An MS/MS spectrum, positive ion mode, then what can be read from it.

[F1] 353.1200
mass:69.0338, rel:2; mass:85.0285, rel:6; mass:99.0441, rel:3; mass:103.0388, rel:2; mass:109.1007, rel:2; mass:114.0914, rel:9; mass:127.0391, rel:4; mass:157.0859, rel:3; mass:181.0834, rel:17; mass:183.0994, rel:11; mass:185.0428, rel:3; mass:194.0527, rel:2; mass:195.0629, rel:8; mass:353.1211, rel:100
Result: Best ion formula, uncertain: C15H22NaO8+. A better scan would help confirm this. Estimated probability 0.69. Eluted at 1.0 min.
Peak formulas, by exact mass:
- 353.1211: C15H22NaO8+ (precursor)
- 195.0629: C8H12NaO4+
- 185.0428: C6H10NaO5+
- 183.0994: C8H16NaO3+
- 181.0834: C8H14NaO3+
- 157.0859: C8H13O3+
- 127.0391: C6H7O3+
- 109.1007: C8H13+
- 103.0388: C4H7O3+
- 99.0441: C5H7O2+
- 85.0285: C4H5O2+
- 69.0338: C4H5O+

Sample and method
Organism: Homo sapiens
Mass spectrometer: Q Exactive
Time: day 3
Extract: ethanol-water (9:1)
Material: oral cavity swab
Method: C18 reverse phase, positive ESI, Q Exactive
